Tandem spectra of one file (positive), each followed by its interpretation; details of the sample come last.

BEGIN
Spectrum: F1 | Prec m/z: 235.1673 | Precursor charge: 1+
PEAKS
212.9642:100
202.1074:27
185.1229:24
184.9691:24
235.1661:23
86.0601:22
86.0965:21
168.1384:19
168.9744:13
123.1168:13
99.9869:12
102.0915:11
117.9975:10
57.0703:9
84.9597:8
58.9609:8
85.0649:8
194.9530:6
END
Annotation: Low-mass fragments fit 168.1384 C10H18NO+, 123.1168 C9H15+, 102.0915 C5H12NO+, 86.0965 C5H12N+, 86.0601 C4H8NO+, 85.0649 C5H9O+, 57.0703 C4H9+. Commonly read as 86.0965 (leucine or isoleucine immonium), though other structures fit. Retention time: 134 s.

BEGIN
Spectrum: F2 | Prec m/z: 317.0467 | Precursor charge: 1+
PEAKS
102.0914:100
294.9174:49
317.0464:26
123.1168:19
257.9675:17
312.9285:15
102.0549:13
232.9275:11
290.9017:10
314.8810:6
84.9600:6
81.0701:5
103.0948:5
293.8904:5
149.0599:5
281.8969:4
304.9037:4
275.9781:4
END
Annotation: Low-mass fragments fit 102.0914 C5H12NO+, 102.0549 C4H8NO2+, 81.0701 C6H9+. Retention time: 137 s.

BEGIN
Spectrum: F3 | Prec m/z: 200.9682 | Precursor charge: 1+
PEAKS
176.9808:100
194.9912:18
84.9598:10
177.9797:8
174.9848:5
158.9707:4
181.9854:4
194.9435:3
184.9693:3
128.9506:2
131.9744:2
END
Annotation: Reads as inorganic or metal-containing ion. Retention time: 110 s.

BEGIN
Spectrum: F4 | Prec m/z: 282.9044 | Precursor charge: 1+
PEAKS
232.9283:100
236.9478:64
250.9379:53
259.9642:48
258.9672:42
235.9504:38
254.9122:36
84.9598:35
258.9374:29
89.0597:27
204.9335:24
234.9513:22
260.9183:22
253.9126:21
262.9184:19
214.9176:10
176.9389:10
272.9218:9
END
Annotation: Reads as inorganic or metal-containing ion. Retention time: 103 s.

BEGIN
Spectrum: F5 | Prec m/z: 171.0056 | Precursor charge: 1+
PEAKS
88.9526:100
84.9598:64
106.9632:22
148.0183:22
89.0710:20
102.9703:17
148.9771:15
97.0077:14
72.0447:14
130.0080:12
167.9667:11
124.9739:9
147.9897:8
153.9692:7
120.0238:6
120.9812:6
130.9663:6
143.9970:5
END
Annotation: Reads as inorganic or metal-containing ion. Retention time: 77 s.

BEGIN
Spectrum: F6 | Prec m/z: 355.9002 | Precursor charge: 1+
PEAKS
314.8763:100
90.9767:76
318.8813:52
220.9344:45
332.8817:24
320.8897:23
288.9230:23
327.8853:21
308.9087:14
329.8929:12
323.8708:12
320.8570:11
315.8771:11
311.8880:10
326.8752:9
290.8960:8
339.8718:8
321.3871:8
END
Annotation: Best ion formula, uncertain: C9H4Cl2NO8S+. Retention time: 82 s.

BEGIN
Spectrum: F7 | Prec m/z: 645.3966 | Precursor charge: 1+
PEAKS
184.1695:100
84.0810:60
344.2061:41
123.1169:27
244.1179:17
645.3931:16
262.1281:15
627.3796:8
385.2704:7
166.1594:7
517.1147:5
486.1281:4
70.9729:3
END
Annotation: Low-mass fragments fit 166.1594 C11H20N+, 123.1169 C9H15+, 84.0810 C5H10N+. Commonly read as 84.0810 (lysine or pipecolate immonium), though other structures fit. Retention time: 133 s.

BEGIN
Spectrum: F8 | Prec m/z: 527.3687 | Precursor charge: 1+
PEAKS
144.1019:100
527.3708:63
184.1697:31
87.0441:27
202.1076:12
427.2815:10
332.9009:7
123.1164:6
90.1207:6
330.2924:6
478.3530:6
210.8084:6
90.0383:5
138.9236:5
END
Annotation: Best ion formula, uncertain: C28H51N2O7+. Retention time: 132 s.
Assigned peaks: 87.0441 C4H7O2+; 123.1164 C9H15+; 144.1019 C7H14NO2+; 184.1697 C11H22NO+; 202.1076 C9H16NO4+; 427.2815 C22H39N2O6+ (C6H12O lost); 527.3708 C28H51N2O7+ (precursor)

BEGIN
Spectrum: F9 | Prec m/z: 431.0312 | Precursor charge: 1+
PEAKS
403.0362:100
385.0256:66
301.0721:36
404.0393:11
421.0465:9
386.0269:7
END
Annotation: Ranked ion formulas (unconfirmed): C14H15N4O8S2+ 0.14. Neutral losses: CO to 403.0362, CH2O2 to 385.0256. Retention time: 137 s.

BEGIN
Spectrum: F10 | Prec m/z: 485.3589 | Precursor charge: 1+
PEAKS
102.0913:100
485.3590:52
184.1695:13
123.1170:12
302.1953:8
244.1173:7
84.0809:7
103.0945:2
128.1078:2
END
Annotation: [M+H]+ of C26H48N2O6, probably CC1(C)CC(OC(=O)CCC(=O)OC2CC(C)(C)N(CCO)C(C)(C)C2)CC(C)(C)N1CCO. Retention time: 130 s.
Possible structures for C26H48N2O6 [M+H]+ (probability): CC1(C)CC(OC(=O)CCC(=O)OC2CC(C)(C)N(CCO)C(C)(C)C2)CC(C)(C)N1CCO (72%); CCON1C(C)(C)CC(OC(=O)CCC(=O)OC2CC(C)(C)N(OCC)C(C)(C)C2)CC1(C)C (4%); other (24%)
Assigned peaks: 84.0809 C5H10N+ tetrahydropyridinium (piperidine type); 102.0913 C5H12NO+; 123.1170 C9H15+; 184.1695 C11H22NO+ (*C1CC(C)(C)N(CCO)C(C)(C)C1); 244.1173 C11H18NO5+; 302.1953 C15H28NO5+ (*OC(=O)CCC(=O)OC1CC(C)(C)N(CCO)C(C)(C)C1); 485.3590 C26H49N2O6+ (precursor)

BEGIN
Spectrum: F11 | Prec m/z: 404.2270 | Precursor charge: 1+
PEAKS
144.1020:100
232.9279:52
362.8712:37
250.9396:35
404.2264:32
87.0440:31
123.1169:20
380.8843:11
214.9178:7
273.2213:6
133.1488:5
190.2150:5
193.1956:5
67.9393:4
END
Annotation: Low-mass fragments fit 144.1020 C7H14NO2+, 123.1169 C9H15+, 87.0440 C4H7O2+. Retention time: 129 s.

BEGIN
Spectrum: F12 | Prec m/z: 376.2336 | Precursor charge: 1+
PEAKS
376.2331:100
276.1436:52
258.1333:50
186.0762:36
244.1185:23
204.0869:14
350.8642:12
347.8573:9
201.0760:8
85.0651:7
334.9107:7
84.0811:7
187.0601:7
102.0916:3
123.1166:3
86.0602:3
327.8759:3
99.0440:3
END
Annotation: Ranked ion formulas (unconfirmed): C18H34NO7+ 0.35. Low-mass fragments fit 123.1166 C9H15+, 102.0916 C5H12NO+, 86.0602 C4H8NO+, 85.0651 C5H9O+, 84.0811 C5H10N+. Retention time: 55 s.

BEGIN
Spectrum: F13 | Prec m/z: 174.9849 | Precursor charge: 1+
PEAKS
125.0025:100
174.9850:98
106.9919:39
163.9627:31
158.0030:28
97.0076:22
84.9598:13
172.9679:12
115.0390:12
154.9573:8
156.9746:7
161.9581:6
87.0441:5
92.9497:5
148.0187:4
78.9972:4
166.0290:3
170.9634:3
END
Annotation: No confident match or formula. Retention time: 86 s.

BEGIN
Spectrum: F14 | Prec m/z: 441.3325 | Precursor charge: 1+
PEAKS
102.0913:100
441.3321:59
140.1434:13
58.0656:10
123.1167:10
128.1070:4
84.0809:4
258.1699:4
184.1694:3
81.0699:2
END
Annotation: Likely formula C24H44N2O5 ([M+H]+, ion C24H45N2O5+). Retention time: 128 s.
Possible structures for C24H44N2O5 [M+H]+ (probability): CC1(C)CC(OC(=O)CCC(=O)OC2CC(C)(C)N(CCO)C(C)(C)C2)CC(C)(C)N1 (in silico) (16%); other (84%)
Assigned peaks: 58.0656 C3H8N+; 84.0809 C5H10N+; 102.0913 C5H12NO+; 123.1167 C9H15+; 128.1070 C7H14NO+; 140.1434 C9H18N+; 441.3321 C24H45N2O5+ (precursor)

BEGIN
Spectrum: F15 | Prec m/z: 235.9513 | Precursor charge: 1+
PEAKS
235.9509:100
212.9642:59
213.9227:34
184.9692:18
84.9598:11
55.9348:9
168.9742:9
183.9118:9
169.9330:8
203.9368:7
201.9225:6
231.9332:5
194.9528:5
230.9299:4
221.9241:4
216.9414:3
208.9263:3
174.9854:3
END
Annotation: Reads as inorganic or metal-containing ion. Retention time: 66 s.

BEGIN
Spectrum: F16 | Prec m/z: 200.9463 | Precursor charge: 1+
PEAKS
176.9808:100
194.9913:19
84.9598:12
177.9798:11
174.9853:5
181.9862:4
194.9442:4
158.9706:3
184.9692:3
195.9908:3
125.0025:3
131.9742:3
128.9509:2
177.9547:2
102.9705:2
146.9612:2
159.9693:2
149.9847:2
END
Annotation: Reads as inorganic or metal-containing ion. Retention time: 50 s.

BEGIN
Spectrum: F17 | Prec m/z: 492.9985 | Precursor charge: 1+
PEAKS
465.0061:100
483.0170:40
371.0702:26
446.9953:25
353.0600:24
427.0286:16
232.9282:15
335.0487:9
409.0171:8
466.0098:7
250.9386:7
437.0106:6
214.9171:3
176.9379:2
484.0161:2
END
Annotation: Neutral losses: CO to 465.0061, CH2O2 to 446.9953. Retention time: 139 s.

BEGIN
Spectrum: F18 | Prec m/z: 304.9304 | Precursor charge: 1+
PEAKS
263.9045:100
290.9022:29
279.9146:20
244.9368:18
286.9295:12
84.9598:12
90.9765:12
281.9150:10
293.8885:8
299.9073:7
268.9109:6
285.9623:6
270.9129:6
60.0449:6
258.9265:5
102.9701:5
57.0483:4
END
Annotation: Reads as inorganic or metal-containing ion. Retention time: 110 s.

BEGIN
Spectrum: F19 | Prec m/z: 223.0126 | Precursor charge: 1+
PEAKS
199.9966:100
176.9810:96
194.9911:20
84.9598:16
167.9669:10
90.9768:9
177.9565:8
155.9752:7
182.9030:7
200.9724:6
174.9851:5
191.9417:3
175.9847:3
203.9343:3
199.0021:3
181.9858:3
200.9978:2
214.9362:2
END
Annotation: Reads as metal adduct ion. Retention time: 49 s.

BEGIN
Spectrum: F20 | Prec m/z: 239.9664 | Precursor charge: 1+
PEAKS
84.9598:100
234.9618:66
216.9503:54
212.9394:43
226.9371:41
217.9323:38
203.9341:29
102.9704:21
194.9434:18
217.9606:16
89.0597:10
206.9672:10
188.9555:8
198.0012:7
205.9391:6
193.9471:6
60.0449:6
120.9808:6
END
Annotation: Unknown. Retention time: 77 s.

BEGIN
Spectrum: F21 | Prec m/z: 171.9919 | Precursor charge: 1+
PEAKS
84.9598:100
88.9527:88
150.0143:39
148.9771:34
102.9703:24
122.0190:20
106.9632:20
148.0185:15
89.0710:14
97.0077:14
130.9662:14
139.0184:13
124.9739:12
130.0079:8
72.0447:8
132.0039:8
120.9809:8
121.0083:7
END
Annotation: Probably not a sample metabolite as such: calcium adduct ion, CaC5H5N2ONa+. Retention time: 114 s.

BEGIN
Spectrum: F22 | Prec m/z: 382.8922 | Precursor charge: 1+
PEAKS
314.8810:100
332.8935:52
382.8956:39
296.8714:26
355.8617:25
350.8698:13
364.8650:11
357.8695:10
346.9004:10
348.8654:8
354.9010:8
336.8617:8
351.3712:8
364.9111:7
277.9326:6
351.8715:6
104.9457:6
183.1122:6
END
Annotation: Reads as inorganic or metal-containing ion. Retention time: 74 s.

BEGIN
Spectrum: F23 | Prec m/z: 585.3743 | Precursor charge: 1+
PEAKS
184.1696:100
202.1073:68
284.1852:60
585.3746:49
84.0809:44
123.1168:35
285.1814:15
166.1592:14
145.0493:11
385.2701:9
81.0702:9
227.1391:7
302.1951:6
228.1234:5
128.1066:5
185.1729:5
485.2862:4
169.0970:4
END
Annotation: Ranked ion formulas (unconfirmed): C30H53N2O9+ 0.27. Low-mass fragments fit 166.1592 C11H20N+, 123.1168 C9H15+, 84.0809 C5H10N+, 81.0702 C6H9+. Commonly read as 84.0809 (lysine or pipecolate immonium), though other structures fit. Retention time: 134 s.

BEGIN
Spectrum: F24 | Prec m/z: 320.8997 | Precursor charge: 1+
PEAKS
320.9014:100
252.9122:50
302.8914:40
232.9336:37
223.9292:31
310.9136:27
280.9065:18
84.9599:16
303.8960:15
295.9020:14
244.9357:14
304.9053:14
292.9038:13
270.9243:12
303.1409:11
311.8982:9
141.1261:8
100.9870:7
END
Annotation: Reads as inorganic or metal-containing ion. Retention time: 61 s.

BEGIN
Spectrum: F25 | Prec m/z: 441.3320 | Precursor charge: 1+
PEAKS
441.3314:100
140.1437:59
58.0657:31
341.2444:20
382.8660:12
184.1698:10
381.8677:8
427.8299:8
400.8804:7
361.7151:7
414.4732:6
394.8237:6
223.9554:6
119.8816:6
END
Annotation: Ranked ion formulas (unconfirmed): C24H45N2O5+ 0.42. Low-mass fragments fit 140.1437 C9H18N+, 58.0657 C3H8N+. Retention time: 88 s.

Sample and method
MS platform: Q Exactive
Study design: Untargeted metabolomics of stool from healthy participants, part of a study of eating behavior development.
Run type: blank
Method: C18 RP-UHPLC, Q Exactive, positive mode
Study: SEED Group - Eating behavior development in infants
Tags: Metabolomics
